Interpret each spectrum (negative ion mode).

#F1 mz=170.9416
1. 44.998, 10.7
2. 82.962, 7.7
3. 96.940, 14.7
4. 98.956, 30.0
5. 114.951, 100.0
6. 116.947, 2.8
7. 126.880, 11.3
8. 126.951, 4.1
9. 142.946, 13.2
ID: Likely inorganic or metal-containing ion. RT 4.6 min. CE 35.

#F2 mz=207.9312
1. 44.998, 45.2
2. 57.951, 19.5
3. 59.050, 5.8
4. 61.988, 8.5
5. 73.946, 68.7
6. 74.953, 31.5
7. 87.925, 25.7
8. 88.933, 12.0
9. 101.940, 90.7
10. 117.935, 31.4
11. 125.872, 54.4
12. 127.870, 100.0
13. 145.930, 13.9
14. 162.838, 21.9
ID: Likely inorganic or metal-containing ion. RT 4.6 min. CE 35.

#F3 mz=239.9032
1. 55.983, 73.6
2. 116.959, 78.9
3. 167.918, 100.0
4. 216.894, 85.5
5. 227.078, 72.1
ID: Likely inorganic or metal-containing ion. RT 4.6 min. CE 35.

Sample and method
Source: Homo sapiens
Mass spectrometer: Thermo Orbitrap Fusion Lumos Tribrid
Run details: time: day 28 after CAR T infusion; material: bone marrow serum; clinical group: leukemia, short-term responder to CD19 CAR T therapy; treatment: CD19 CAR T cell therapy; method: reversed-phase negative; sample source: Bone marrow serum
Project: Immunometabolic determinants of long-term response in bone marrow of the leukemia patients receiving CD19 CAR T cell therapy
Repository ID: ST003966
